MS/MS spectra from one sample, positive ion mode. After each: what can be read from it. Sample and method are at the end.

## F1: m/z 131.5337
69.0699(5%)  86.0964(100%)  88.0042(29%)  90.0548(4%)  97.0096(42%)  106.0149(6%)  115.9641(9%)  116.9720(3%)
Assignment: Unknown. Observed at 8.0 min.

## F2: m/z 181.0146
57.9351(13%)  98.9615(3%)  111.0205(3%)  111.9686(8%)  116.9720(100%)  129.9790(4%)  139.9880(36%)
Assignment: Likely inorganic or metal-containing ion. Observed at 8.1 min.

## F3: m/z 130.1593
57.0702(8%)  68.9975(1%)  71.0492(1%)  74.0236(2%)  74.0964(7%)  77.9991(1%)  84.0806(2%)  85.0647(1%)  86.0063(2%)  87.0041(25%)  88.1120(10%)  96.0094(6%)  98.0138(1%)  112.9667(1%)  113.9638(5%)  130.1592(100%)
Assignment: Ion formula C8H20N+; adduct and structure open. Possibly formed in the source. Observed at 8.0 min.

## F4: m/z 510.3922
60.0810(15%)[C3H10N+]  71.0730(5%)  86.0964(31%)[C5H12N+]  104.1070(100%)[C5H14NO+]  124.9999(18%)[C2H6O4P+]  184.0733(16%)[C5H15NO4P+]  510.3917(38%)[C26H57NO6P+ (precursor)]
Assignment: Likely formula C26H56NO6P ([M+H]+, ion C26H57NO6P+). Class: Glycerophospholipids. Observed at 8.4 min.

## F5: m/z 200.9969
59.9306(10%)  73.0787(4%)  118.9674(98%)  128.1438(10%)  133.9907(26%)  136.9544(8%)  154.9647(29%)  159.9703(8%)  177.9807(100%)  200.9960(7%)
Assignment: Likely inorganic or metal-containing ion. Observed at 8.1 min.

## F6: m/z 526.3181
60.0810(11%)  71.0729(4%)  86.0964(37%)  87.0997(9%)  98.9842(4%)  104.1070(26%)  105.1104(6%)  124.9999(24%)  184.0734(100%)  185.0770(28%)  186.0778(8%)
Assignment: By mass alone: 104.1070 C5H14NO+, 86.0964 C5H12N+, 60.0810 C3H10N+. Often a marker: 104.1070 (choline); isomers are possible. Observed at 8.1 min.

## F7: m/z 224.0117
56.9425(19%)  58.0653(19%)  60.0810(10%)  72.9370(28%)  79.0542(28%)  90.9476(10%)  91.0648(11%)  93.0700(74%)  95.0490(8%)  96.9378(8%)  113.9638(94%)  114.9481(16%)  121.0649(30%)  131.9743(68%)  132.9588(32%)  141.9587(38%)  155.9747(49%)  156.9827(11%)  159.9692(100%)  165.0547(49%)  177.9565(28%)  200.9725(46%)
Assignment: Likely inorganic or metal-containing ion. Observed at 8.3 min.

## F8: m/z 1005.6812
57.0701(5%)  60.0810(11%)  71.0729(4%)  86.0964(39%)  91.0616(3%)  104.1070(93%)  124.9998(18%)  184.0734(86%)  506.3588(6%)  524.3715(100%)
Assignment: By mass alone: 104.1070 C5H14NO+, 86.0964 C5H12N+, 60.0810 C3H10N+. Often a marker: 104.1070 (choline); isomers are possible. Observed at 8.2 min.

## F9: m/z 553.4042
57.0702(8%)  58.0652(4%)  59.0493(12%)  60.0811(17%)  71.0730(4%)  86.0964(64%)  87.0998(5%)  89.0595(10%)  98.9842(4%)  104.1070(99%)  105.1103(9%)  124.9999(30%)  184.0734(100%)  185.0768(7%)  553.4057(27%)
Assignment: Probably PC O-20:0, C28H58NO7P, as [M+H]+. The selected precursor is its M+1 isotope peak. Observed at 8.3 min.

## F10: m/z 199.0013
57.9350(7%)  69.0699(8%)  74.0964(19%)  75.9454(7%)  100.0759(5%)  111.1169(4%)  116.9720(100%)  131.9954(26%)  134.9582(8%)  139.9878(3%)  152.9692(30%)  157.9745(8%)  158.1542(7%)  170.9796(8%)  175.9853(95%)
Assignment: Likely inorganic or metal-containing ion. Observed at 8.1 min.

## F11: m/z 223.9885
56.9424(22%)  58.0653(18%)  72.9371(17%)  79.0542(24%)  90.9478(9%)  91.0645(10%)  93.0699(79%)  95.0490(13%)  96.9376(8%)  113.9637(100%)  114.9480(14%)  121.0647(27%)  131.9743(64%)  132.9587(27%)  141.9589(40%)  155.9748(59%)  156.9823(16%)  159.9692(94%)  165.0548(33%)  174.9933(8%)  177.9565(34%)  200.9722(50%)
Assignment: Likely inorganic or metal-containing ion. Observed at 8.4 min.

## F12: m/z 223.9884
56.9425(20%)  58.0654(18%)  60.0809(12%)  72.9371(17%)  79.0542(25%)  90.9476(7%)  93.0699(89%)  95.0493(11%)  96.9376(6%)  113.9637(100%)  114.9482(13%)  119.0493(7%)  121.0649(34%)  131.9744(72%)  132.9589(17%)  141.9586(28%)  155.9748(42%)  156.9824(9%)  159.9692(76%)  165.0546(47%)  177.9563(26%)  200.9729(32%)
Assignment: Likely inorganic or metal-containing ion. Observed at 7.9 min.

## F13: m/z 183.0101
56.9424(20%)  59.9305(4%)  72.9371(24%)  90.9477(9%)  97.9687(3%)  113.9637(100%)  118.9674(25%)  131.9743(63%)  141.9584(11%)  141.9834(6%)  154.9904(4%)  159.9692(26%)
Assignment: Likely inorganic or metal-containing ion. Observed at 8.0 min.

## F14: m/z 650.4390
60.0810(6%)[C3H10N+]  86.0964(27%)[C5H12N+]  124.9998(17%)[C2H6O4P+]  184.0734(100%)[C5H15NO4P+]  650.4380(10%)[C33H65NO9P+ (precursor)]
Assignment: Probably PC 25:1;O, C33H65NO9P, as [M]+. Observed at 8.4 min.

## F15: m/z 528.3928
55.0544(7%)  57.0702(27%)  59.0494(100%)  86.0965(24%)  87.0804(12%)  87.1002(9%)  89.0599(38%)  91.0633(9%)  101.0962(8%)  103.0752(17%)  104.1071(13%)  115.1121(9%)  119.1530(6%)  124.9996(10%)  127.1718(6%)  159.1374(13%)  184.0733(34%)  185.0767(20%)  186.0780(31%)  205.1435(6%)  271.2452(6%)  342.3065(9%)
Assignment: Tentative composition C26H57NO7P+. The selected precursor is its M+2 isotope peak. Observed at 8.1 min.

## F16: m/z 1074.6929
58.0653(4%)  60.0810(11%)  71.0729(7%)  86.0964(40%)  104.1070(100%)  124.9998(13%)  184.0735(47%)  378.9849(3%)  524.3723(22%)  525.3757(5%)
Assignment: By mass alone: 104.1070 C5H14NO+, 86.0964 C5H12N+, 60.0810 C3H10N+. Often a marker: 104.1070 (choline); isomers are possible. Observed at 8.2 min.

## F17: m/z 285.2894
57.0701(39%)[C4H9+]  74.0964(13%)[C4H12N+]  130.1591(100%)[C8H20N+ loss of C9H17NO]  156.1378(6%)[C9H18NO+ loss of C8H19N]  282.2188(3%)  285.2902(67%)[C17H37N2O+ (precursor)]
Assignment: Likely 1,1,3,3-Tetrabutylurea, CCCCN(CCCC)C(O)=[N+](CCCC)CCCC (C17H36N2O, [M+H]+). Observed at 8.2 min.
Chance of each structure for C17H37N2O [M+H]+: 1,1,3,3-Tetrabutylurea, CCCCN(CCCC)C(O)=[N+](CCCC)CCCC: 0.72; none of these: 0.28

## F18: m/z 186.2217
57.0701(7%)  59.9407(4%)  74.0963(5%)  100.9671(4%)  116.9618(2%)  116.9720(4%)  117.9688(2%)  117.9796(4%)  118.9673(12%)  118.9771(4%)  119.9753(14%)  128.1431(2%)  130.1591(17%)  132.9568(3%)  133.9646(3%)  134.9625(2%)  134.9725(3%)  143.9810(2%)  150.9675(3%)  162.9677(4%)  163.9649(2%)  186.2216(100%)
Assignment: Ion formula C12H28N+; adduct and structure open. Observed at 7.9 min.

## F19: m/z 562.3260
71.0730(7%)  86.0965(28%)[C5H12N+]  91.0686(5%)  96.8814(4%)  104.1069(100%)[C5H14NO+]  118.0907(4%)  212.2654(4%)  214.1047(4%)  233.1770(4%)  292.1667(4%)  470.1409(4%)  503.2497(25%)  562.3237(19%)[C26H54KNO7P+ (precursor)]
Assignment: A weak lead: LPC 18:0, C26H54NO7P, [M+K]+. Observed at 8.2 min.

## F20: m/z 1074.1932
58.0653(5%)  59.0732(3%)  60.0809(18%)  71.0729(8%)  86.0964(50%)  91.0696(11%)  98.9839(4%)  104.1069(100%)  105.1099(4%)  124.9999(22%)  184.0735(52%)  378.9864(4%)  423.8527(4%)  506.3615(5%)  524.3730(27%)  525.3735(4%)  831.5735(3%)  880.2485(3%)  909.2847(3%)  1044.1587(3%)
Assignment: By mass alone: 104.1069 C5H14NO+, 86.0964 C5H12N+, 60.0809 C3H10N+, 58.0653 C3H8N+. Often a marker: 104.1069 (choline); isomers are possible. Observed at 8.2 min.

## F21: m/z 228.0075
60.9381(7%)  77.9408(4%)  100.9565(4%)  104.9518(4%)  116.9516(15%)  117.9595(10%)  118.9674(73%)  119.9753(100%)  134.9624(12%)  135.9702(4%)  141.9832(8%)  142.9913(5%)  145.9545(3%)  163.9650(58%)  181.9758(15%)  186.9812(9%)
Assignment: Likely inorganic or metal-containing ion. Observed at 8.3 min.

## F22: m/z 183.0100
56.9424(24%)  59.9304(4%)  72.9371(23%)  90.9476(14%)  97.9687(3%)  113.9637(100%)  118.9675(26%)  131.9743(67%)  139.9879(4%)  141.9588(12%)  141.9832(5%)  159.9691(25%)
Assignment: Likely inorganic or metal-containing ion. Observed at 8.4 min.

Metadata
Sample origin: Mus musculus
Mass spectrometer: Q Exactive
Extract: 70% methanol
Material: blood serum
Project: BAAT knockout mouse metabolome
